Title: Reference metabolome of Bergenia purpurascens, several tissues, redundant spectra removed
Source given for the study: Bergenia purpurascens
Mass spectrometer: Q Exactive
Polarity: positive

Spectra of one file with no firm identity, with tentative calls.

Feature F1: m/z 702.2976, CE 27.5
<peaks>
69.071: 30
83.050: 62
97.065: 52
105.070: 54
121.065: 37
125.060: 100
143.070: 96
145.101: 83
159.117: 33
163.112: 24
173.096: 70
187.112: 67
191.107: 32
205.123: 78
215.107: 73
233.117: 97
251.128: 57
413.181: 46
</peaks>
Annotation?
Ion formula probably C32H48NO16+.

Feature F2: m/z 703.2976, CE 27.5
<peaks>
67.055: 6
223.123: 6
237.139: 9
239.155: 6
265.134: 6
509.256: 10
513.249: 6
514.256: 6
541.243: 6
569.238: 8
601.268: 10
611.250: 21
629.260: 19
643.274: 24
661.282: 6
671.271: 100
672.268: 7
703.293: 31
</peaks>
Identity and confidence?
Precursor loses CH4O to 671.271. Ion formula probably C37H43N4O10+.

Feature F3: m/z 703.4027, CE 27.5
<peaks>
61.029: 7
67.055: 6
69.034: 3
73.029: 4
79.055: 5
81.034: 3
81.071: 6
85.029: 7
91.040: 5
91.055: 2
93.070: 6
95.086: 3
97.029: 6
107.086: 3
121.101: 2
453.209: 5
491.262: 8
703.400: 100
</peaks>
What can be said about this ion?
Small ions: 107.086 C8H11+, 97.029 C5H5O2+, 95.086 C7H11+, 93.070 C7H9+, 91.040 C3H7O3+.

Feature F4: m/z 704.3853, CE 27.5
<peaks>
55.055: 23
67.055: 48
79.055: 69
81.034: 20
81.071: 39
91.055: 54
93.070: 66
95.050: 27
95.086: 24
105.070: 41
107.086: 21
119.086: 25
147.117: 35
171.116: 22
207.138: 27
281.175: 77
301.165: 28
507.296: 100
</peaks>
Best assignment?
C34H58NO14+; most likely C34H54O14 as [M+NH4]+. No structure assigned.

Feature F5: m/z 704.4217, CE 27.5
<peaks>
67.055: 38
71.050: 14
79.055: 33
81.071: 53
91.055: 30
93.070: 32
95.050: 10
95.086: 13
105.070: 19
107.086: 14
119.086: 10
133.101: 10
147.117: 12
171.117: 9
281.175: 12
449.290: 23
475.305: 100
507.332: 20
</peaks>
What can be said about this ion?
Composition C35H62NO13+; not identified further.

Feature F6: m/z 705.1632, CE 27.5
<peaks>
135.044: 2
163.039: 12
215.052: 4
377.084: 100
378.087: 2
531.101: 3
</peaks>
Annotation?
Ion formula probably C30H34NaO18+.

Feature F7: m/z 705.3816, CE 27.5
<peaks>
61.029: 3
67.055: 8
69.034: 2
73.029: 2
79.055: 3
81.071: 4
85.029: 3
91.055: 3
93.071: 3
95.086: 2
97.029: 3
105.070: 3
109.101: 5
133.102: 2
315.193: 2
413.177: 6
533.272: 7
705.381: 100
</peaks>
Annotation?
Small ions: 109.101 C8H13+, 105.070 C8H9+, 97.029 C5H5O2+, 95.086 C7H11+, 91.055 C7H7+. Possible markers: 91.055 (benzyl or tropylium).

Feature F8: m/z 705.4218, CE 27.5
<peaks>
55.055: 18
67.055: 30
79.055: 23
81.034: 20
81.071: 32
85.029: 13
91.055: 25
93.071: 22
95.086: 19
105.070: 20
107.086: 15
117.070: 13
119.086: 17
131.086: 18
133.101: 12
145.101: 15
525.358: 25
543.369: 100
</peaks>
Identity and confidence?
Precursor loses C6H10O5 to 543.369, C6H12O6 to 525.358. Small ions: 145.101 C11H13+, 131.086 C10H11+, 119.086 C9H11+, 107.086 C8H11+, 105.070 C8H9+.
